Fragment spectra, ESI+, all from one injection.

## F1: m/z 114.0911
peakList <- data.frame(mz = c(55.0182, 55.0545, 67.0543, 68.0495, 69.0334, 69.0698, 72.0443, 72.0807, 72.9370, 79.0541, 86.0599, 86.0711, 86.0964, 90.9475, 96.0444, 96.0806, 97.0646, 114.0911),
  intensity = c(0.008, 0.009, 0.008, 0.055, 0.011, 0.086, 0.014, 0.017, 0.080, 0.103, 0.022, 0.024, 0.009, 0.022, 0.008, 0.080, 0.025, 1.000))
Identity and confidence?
Peaks explained: 79.0541 C6H7+, 69.0698 C5H9+. Tentatively Caprolactam, OC1=NCCCCC1 (C6H11NO, [M+H]+). RT = 1.6 min.
Ranked candidates: Caprolactam, OC1=NCCCCC1 as [M+H]+ (53%); Aminocaproic acid, NCCCCCC(=O)O as [M+H-H2O]+ (4%); other (43%)

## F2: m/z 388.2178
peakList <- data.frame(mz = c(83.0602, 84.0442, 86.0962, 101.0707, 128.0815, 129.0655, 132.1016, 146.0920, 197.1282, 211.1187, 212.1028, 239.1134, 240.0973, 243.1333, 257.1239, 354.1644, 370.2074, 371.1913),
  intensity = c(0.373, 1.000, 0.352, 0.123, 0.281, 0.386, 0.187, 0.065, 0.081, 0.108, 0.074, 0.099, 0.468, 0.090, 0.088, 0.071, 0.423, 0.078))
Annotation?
Main product ions: 370.2074 C16H28N5O5+, 240.0973 C10H14N3O4+, 129.0655 C5H9N2O2+, 84.0442 C4H6NO+. Tentatively Gln-Gln-Ile, CCC(C)C(NC(=O)C(CCC(N)=O)NC(=O)C(N)CCC(N)=O)C(=O)O or a related isomer (C16H29N5O6, [M+H]+). RT = 1.7 min.
Ranked candidates for C16H29N5O6 [M+H]+: Gln-Gln-Leu, CC(C)CC(NC(=O)C(CCC(N)=O)NC(=O)C(N)CCC(N)=O)C(=O)O (28%); Gln-Gln-Ile, CCC(C)C(NC(=O)C(CCC(N)=O)NC(=O)C(N)CCC(N)=O)C(=O)O (15%); other (57%)

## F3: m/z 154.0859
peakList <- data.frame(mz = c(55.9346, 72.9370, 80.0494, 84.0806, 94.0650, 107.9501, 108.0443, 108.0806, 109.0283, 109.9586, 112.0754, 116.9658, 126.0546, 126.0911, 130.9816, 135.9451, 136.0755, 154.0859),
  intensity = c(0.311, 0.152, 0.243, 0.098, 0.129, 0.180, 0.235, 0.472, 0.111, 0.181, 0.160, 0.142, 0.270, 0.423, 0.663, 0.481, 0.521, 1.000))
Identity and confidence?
Fragment formulas: 136.0755 C8H10NO+, 126.0911 C7H12NO+, 126.0546 C6H8NO2+, 108.0806 C7H10N+, 108.0443 C6H6NO+, 80.0494 C5H6N+. Composition C8H12NO2+; not identified further. RT = 1.7 min.
Ranked candidates for C8H13NO3 [M+H-H2O]+: 4-oxo-4-pyrrolidin-2-ylbutanoic acid, O=C(O)CCC(=O)C1CCCN1 (10%); other (90%)

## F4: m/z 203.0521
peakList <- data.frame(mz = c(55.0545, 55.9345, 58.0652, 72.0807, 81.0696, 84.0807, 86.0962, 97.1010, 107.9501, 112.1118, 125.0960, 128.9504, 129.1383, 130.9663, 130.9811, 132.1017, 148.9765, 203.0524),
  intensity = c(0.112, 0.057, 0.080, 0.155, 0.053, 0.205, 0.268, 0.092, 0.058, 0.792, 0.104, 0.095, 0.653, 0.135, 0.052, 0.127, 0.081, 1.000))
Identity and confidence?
Unknown. RT = 1.7 min

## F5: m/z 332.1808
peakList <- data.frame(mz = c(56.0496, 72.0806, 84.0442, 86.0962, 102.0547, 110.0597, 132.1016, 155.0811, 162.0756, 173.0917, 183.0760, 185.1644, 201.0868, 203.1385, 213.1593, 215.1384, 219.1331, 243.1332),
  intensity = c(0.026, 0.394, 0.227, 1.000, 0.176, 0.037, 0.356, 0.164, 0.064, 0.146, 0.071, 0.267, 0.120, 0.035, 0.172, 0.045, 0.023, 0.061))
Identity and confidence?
Tentatively Ala-Glu-Ile, CCC(C)C(NC(=O)C(CCC(=O)O)NC(=O)C(C)N)C(=O)O or a related isomer (C14H25N3O6, [M+H]+). RT = 1.7 min.
Ranked candidates for C14H25N3O6 [M+H]+: Glu-Ala-Ile, CCC(C)C(NC(=O)C(C)NC(=O)C(N)CCC(=O)O)C(=O)O (6%); Ala-Glu-Ile, CCC(C)C(NC(=O)C(CCC(=O)O)NC(=O)C(C)N)C(=O)O (5%); other (89%)

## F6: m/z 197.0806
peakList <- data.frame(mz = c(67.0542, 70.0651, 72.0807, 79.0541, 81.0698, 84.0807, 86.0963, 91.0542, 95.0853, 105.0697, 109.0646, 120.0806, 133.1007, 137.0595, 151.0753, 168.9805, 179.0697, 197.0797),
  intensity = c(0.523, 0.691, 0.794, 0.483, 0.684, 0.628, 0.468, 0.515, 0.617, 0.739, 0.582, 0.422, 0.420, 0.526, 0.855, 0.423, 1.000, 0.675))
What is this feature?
Losses from the precursor: H2O to 179.0697, CH2O2 to 151.0753, C2H4O2 to 137.0595. Fragments with one fitting formula: 151.0753 C9H11O2+, 109.0646 C7H9O+, 105.0697 C8H9+, 95.0853 C7H11+, 81.0698 C6H9+. RT = 1.7 min

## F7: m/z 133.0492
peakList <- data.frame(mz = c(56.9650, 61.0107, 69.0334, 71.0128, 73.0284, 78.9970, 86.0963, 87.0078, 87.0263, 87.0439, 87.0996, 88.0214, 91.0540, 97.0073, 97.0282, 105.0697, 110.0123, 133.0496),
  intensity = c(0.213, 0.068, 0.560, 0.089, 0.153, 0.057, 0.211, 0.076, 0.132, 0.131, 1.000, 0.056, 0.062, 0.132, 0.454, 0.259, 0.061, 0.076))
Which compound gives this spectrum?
Losses from the precursor: 2 H2O to 97.0282, CH2O2 to 87.0439, C2H4O2 to 73.0284, CH2O2 + H2O to 69.0334. Fragments with one fitting formula: 87.0439 C4H7O2+, 87.0078 C3H3O3+, 73.0284 C3H5O2+, 71.0128 C3H3O2+, 69.0334 C4H5O+. RT = 1.7 min

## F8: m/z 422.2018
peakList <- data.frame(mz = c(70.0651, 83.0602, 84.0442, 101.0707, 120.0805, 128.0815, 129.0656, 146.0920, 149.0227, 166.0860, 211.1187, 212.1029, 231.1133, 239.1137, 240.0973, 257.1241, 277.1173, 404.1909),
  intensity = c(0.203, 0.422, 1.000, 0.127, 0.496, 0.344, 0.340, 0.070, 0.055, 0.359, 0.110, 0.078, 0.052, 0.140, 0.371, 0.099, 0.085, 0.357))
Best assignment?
Fragments: 404.1909 C19H26N5O5+, 240.0973 C10H14N3O4+, 166.0860 C9H12NO2+, 120.0805 C8H10N+, 84.0442 C4H6NO+, 83.0602 C4H7N2+. [M+H]+ of C19H27N5O6; probably Gln-Gln-Phe, NC(=O)CCC(N)C(=O)NC(CCC(N)=O)C(=O)NC(Cc1ccccc1)C(=O)O or a near isomer. RT = 1.7 min.
Ranked candidates for C19H27N5O6 [M+H]+: Gln-Gln-Phe, NC(=O)CCC(N)C(=O)NC(CCC(N)=O)C(=O)NC(Cc1ccccc1)C(=O)O (72%); other (28%)

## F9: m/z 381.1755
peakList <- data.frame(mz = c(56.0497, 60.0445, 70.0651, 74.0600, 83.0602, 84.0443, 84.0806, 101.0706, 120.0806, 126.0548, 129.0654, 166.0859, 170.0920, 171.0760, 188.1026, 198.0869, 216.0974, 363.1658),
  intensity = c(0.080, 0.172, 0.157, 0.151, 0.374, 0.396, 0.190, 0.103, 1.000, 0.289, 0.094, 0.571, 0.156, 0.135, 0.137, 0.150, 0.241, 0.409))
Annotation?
Peaks explained: 363.1658 C17H23N4O5+, 166.0859 C9H12NO2+, 126.0548 C6H8NO2+, 120.0806 C8H10N+, 84.0443 C4H6NO+, 83.0602 C4H7N2+. [M+H]+ of C17H24N4O6; probably Gln-Ser-Phe, NC(=O)CCC(N)C(=O)NC(CO)C(=O)NC(Cc1ccccc1)C(=O)O or a near isomer. Class: Polypeptides. RT = 1.7 min.
Ranked candidates for C17H24N4O6 [M+H]+: Gln-Ser-Phe, NC(=O)CCC(N)C(=O)NC(CO)C(=O)NC(Cc1ccccc1)C(=O)O (77%); other (23%)

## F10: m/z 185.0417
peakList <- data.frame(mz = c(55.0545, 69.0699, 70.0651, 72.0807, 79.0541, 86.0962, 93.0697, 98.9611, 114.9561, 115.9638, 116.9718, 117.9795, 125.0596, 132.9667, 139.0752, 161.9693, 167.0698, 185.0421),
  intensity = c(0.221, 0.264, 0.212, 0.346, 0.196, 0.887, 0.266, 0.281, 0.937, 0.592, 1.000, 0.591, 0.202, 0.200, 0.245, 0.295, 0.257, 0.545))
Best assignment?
Fragments with one fitting formula: 55.0545 C4H7+. RT = 1.7 min

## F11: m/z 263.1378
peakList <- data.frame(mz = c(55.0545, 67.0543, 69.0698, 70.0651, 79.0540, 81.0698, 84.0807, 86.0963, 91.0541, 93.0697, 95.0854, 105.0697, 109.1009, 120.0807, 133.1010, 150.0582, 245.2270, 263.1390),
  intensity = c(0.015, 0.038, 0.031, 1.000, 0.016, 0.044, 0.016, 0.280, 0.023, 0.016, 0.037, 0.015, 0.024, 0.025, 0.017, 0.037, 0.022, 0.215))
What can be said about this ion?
Peaks explained: 86.0963 C5H12N+, 81.0698 C6H9+, 70.0651 C4H8N+. [M+H]+ of C14H18N2O3; probably Prolylyphenylalanine, O=C(O)C(Cc1ccccc1)NC(=O)C1CCCN1 or a near isomer. Class: Carboxylic acids and derivatives. RT = 1.7 min.
Ranked candidates for C14H18N2O3 [M+H]+: Prolylyphenylalanine, O=C(O)C(Cc1ccccc1)NC(=O)C1CCCN1 (78%); other (22%)

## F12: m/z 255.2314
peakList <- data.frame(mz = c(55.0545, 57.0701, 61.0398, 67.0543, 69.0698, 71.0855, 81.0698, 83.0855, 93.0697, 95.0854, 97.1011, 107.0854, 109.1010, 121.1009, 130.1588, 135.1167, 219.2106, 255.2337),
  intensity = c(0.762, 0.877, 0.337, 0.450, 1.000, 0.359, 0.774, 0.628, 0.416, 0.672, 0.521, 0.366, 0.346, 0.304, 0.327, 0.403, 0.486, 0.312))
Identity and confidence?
Losses from the precursor: 2 H2O to 219.2106. Fragments with one fitting formula: 95.0854 C7H11+, 81.0698 C6H9+, 69.0698 C5H9+, 57.0701 C4H9+, 55.0545 C4H7+. RT = 1.8 min

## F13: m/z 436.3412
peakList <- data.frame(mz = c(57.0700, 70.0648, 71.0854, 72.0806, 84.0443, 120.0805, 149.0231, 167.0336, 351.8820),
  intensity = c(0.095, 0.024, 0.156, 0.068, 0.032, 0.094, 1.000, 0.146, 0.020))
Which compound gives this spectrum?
Main product ions: 167.0336 C8H7O4+, 149.0231 C8H5O3+, 71.0854 C5H11+. C26H46NO4+; most likely C26H42O4 as [M+NH4]+. No structure assigned. Class: Benzene and substituted derivatives. RT = 1.8 min.
Ranked candidates for C26H42O4 [M+NH4]+: Dinonyl phthalate, CCCCCCCCCOC(=O)c1ccccc1C(=O)OCCCCCCCCC (11%); Octyl decyl phthalate, CCCCCCCCCCOC(=O)c1ccccc1C(=O)OCCCCCCCC (5%); 1-O-heptyl 2-O-undecyl benzene-1,2-dicarboxylate, CCCCCCCCCCCOC(=O)c1ccccc1C(=O)OCCCCCCC (4%); bis(2-ethylheptyl) benzene-1,2-dicarboxylate, CCCCCC(CC)COC(=O)c1ccccc1C(=O)OCC(CC)CCCCC (3%); other (77%)

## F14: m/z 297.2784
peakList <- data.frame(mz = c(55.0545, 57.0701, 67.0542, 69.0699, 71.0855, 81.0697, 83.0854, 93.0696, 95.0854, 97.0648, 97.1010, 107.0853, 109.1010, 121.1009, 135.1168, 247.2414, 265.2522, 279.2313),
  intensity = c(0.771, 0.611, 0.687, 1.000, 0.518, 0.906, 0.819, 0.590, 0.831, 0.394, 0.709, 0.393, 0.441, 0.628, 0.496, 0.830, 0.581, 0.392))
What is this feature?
Losses from the precursor: CH4O to 265.2522. Fragments with one fitting formula: 95.0854 C7H11+, 83.0854 C6H11+, 81.0697 C6H9+, 69.0699 C5H9+, 55.0545 C4H7+. RT = 1.8 min

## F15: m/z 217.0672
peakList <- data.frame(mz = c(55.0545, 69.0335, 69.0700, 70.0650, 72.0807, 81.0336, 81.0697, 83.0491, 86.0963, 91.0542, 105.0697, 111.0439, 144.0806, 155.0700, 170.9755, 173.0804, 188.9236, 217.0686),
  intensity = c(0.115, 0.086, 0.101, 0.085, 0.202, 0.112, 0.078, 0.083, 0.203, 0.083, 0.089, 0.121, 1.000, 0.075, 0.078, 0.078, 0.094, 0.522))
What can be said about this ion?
Fragments with one fitting formula: 144.0806 C10H10N+, 105.0697 C8H9+, 91.0542 C7H7+, 81.0336 C5H5O+, 55.0545 C4H7+. RT = 1.8 min

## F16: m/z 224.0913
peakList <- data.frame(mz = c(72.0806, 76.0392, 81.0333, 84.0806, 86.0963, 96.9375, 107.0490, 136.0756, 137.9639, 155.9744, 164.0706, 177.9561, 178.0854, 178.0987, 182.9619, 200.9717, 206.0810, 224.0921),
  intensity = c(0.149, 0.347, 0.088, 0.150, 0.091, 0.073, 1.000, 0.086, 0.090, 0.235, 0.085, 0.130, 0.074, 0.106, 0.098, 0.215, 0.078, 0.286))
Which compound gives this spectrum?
Main product ions: 107.0490 C7H7O+, 84.0806 C5H10N+, 76.0392 C2H6NO2+, 72.0806 C4H10N+. Likely 2-[3-(4-hydroxyphenyl)propanoylamino]acetic acid, O=C(O)CNC(=O)CCc1ccc(O)cc1 (C11H13NO4, [M+H]+). RT = 1.8 min.
Ranked candidates for C11H13NO4 [M+H]+: 2-[3-(4-hydroxyphenyl)propanoylamino]acetic acid, O=C(O)CNC(=O)CCc1ccc(O)cc1 (72%); other (28%)

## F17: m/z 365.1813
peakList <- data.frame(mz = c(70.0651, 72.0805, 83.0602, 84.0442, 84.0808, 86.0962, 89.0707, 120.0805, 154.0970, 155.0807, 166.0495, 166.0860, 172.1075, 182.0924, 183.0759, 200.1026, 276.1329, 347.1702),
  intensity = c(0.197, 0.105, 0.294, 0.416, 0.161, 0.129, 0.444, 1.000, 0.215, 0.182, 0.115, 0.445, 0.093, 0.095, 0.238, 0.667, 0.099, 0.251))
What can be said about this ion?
Peaks explained: 200.1026 C8H14N3O3+, 166.0860 C9H12NO2+, 120.0805 C8H10N+. [M+H]+ of C17H24N4O5; probably Ala-Gln-Phe, CC(N)C(=O)NC(CCC(N)=O)C(=O)NC(Cc1ccccc1)C(=O)O or a near isomer. RT = 1.8 min.
Ranked candidates for C17H24N4O5 [M+H]+: Ala-Gln-Phe, CC(N)C(=O)NC(CCC(N)=O)C(=O)NC(Cc1ccccc1)C(=O)O (74%); other (26%)

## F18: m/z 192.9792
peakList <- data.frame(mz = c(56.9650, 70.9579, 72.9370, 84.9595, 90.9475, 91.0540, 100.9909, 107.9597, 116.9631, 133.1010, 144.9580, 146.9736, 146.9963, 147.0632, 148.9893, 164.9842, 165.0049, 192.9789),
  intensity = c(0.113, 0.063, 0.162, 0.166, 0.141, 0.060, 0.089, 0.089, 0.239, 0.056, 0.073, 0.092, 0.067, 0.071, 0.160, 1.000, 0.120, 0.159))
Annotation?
Likely iron adduct ion: FeC4H9O5+. RT = 1.8 min

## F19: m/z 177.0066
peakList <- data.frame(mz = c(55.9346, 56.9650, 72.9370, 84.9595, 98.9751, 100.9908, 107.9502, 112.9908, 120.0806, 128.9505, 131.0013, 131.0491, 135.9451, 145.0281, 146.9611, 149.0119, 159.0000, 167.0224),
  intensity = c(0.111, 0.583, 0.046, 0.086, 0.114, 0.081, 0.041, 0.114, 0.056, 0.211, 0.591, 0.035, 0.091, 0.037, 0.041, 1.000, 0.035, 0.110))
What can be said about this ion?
Likely inorganic or metal-containing ion. RT = 1.8 min

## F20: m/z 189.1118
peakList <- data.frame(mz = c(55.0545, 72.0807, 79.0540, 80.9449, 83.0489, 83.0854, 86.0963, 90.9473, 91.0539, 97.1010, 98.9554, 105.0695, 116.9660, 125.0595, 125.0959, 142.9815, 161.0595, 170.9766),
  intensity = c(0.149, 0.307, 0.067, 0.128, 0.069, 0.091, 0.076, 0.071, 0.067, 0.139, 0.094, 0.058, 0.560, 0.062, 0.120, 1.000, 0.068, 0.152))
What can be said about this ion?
Peaks explained: 125.0959 C8H13O+, 97.1010 C7H13+, 83.0854 C6H11+, 55.0545 C4H7+. C9H17O4+; most likely C9H16O4 as [M+H]+. No structure assigned. Some main peaks are unassigned, so the spectrum may be mixed. RT = 1.8 min

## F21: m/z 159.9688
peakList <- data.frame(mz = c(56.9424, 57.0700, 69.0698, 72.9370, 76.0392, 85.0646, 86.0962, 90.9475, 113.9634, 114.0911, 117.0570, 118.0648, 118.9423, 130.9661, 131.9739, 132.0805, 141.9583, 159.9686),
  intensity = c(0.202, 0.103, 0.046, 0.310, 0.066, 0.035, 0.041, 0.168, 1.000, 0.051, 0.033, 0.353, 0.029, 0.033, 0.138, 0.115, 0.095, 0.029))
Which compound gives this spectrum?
Likely iron adduct ion: FeC3H6NO3+. RT = 1.8 min

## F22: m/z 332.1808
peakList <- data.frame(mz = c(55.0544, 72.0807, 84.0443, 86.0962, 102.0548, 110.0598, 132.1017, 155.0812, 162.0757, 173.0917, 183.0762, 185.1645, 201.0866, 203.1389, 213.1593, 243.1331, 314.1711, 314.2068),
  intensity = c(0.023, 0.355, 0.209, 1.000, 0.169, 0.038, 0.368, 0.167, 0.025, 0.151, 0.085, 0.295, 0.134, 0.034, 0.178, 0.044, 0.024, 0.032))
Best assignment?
Assigned ions: 132.1017 C6H14NO2+, 86.0962 C5H12N+, 72.0807 C4H10N+. Tentatively Ala-Glu-Ile, CCC(C)C(NC(=O)C(CCC(=O)O)NC(=O)C(C)N)C(=O)O or a related isomer (C14H25N3O6, [M+H]+). RT = 1.9 min.
Ranked candidates for C14H25N3O6 [M+H]+: Glu-Ala-Ile, CCC(C)C(NC(=O)C(C)NC(=O)C(N)CCC(=O)O)C(=O)O (6%); Ala-Glu-Ile, CCC(C)C(NC(=O)C(CCC(=O)O)NC(=O)C(C)N)C(=O)O (5%); other (89%)

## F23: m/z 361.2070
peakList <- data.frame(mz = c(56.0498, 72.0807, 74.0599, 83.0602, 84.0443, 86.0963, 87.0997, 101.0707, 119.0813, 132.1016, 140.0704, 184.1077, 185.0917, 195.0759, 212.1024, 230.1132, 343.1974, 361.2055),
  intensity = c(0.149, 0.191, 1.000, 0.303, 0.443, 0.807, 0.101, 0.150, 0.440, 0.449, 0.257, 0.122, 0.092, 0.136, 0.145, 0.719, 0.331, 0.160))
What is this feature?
Assigned ions: 230.1132 C9H16N3O4+, 132.1016 C6H14NO2+, 119.0813 C4H11N2O2+, 86.0963 C5H12N+, 84.0443 C4H6NO+, 74.0599 C3H8NO+. Tentatively Thr-Gln-Ile, CCC(C)C(NC(=O)C(CCC(N)=O)NC(=O)C(N)C(C)O)C(=O)O or a related isomer (C15H28N4O6, [M+H]+). RT = 1.9 min.
Ranked candidates for C15H28N4O6 [M+H]+: Thr-Gln-Leu, CC(C)CC(NC(=O)C(CCC(N)=O)NC(=O)C(N)C(C)O)C(=O)O (17%); Thr-Gln-Ile, CCC(C)C(NC(=O)C(CCC(N)=O)NC(=O)C(N)C(C)O)C(=O)O (9%); other (74%)

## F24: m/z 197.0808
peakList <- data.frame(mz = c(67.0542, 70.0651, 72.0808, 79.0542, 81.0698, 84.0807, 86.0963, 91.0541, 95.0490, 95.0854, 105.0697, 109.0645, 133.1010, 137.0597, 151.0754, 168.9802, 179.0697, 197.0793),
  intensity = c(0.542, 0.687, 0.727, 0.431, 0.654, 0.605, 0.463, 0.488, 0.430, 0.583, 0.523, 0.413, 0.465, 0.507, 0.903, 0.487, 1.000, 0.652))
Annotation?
Losses from the precursor: H2O to 179.0697, CH2O2 to 151.0754, C2H4O2 to 137.0597. Fragments with one fitting formula: 151.0754 C9H11O2+, 105.0697 C8H9+, 95.0854 C7H11+, 81.0698 C6H9+, 67.0542 C5H7+. RT = 1.9 min

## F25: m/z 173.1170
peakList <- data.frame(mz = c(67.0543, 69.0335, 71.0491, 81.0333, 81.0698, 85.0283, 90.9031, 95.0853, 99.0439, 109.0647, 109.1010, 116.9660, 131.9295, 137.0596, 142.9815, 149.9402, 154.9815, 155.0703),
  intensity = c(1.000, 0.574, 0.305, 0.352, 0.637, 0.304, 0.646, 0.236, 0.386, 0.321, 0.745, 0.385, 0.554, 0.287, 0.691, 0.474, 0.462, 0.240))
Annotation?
Losses from the precursor: CH2O2 + H2O to 109.1010. Fragments with one fitting formula: 109.1010 C8H13+, 99.0439 C5H7O2+, 81.0698 C6H9+, 69.0335 C4H5O+, 67.0543 C5H7+. RT = 1.9 min

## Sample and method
Sample origin: Mus musculus
Instrument: Q Exactive
Material: stomach tissue
Method: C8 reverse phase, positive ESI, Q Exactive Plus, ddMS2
Title: Mice GIMap Stomach Positive
